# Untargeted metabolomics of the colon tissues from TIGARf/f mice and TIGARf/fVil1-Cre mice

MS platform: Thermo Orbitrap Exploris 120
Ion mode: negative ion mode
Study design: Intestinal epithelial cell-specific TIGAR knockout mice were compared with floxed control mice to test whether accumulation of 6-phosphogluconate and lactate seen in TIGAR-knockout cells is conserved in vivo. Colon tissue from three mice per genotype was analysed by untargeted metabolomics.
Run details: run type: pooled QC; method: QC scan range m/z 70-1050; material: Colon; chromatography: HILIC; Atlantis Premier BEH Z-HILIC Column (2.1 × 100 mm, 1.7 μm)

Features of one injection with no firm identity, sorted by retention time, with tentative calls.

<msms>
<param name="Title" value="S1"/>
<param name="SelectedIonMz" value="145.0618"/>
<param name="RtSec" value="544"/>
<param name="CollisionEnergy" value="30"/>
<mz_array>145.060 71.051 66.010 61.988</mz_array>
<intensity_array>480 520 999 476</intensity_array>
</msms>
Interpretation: The ion is C5H9N2O3-.

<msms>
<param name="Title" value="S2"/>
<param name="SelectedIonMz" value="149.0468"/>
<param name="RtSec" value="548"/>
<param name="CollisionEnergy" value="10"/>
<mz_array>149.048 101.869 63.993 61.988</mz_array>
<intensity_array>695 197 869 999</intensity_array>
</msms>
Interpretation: Tentative composition C6H5N4O-. Much of the strong signal is not assigned to this ion. The spectrum may be mixed.

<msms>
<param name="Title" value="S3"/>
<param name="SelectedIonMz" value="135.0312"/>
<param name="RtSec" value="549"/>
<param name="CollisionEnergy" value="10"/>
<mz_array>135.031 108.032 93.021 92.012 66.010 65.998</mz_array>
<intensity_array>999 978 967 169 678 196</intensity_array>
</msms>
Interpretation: The ion is C5H3N4O-. The spectrum may be mixed.
Assigned peaks: 135.031: C5H3N4O- (precursor); 65.998: C3NO-

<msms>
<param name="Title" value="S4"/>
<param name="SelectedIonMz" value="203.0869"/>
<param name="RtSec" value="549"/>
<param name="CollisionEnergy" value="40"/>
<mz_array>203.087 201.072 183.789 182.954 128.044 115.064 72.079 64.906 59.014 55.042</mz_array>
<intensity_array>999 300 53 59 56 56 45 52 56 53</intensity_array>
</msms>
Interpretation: Candidate ion formulas, none certain: C16H11- (23% of fragment height). Low-mass fragments fit 59.014 C2H3O2-.

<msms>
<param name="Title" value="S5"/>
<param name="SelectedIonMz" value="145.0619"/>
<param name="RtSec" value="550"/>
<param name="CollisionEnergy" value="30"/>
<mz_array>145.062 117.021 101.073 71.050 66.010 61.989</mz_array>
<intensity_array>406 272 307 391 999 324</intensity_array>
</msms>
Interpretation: The ion is C5H9N2O3-. The spectrum may be mixed.

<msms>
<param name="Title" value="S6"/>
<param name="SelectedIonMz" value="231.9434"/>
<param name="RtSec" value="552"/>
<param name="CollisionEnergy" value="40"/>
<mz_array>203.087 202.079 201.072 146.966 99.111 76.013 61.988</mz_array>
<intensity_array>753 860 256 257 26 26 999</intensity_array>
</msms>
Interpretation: Probably not a sample metabolite as such: salt cluster ion, N3O9Na2-. This scan alone may not settle the call.

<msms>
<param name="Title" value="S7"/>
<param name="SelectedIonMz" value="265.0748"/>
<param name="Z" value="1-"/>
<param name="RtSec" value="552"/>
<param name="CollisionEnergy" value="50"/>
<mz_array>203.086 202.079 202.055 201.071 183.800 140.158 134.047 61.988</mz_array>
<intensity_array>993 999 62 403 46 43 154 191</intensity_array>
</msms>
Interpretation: Candidate ion formulas, none certain: C11H10FN4O3- (80% of fragment height).

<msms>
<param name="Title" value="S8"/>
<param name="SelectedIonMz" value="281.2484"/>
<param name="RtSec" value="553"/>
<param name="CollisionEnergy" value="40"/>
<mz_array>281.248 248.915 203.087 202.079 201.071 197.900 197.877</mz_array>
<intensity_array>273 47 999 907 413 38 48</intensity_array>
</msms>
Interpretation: The ion is C18H33O2-. Much of the strong signal is not assigned to this ion.

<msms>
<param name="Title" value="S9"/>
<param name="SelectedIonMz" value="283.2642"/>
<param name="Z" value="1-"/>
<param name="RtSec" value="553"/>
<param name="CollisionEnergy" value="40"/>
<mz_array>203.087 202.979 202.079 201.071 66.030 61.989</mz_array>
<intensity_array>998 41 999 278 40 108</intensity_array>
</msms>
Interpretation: The ion is C18H35O2-. Much of the strong signal is not assigned to this ion.

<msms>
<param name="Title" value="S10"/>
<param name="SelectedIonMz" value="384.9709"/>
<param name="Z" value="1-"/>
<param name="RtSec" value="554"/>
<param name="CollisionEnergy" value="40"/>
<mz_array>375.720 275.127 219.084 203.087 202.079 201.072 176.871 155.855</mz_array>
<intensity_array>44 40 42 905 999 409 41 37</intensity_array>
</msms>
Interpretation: Candidate ion formulas, none certain: C16H11Cl2O5S- (72% of fragment height).

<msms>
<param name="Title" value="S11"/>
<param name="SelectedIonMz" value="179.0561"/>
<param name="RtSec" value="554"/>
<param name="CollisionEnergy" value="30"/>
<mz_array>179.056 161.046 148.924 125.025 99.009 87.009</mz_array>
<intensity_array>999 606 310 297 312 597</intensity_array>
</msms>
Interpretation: Likely formula C6H12O6 ([M-H]-, ion C6H11O6-).
Assigned peaks: 179.056: C6H11O6- (precursor); 161.046: C6H9O5-; 125.025: C6H5O3-; 99.009: C4H3O3-; 87.009: C3H3O3-
Structure candidates for C6H12O6 [M-H]-, most likely first: myo-Inositol, OC1C(O)C(O)C(O)C(O)C1O (0.34); something else (0.66)

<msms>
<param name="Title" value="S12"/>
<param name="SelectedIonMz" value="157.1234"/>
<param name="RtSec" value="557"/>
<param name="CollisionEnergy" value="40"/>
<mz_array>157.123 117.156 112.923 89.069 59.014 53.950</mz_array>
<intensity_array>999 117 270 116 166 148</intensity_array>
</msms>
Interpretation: Likely formula C9H18O2 ([M-H]-, ion C9H17O2-).

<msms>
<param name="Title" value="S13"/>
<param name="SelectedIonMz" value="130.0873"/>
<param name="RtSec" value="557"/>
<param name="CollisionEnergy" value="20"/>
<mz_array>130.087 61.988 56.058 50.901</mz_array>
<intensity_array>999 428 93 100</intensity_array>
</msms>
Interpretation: The ion is C6H12NO2-.

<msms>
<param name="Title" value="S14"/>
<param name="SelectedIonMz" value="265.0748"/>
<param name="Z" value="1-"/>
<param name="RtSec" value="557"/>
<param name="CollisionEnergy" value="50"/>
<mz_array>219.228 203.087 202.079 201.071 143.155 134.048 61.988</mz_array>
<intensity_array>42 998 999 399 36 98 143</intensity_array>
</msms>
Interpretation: Candidate ion formulas, none certain: C12H14N2O3P- (81% of fragment height).

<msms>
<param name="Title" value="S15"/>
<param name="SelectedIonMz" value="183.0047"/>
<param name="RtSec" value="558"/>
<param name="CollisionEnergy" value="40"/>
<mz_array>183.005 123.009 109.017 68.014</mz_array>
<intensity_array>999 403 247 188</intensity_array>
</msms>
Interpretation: The ion is C6H3N2O5-. Class: Phenols.
Assigned peaks: 183.005: C6H3N2O5- (precursor); 109.017: C5H3NO2-•; 68.014: C3H2NO-
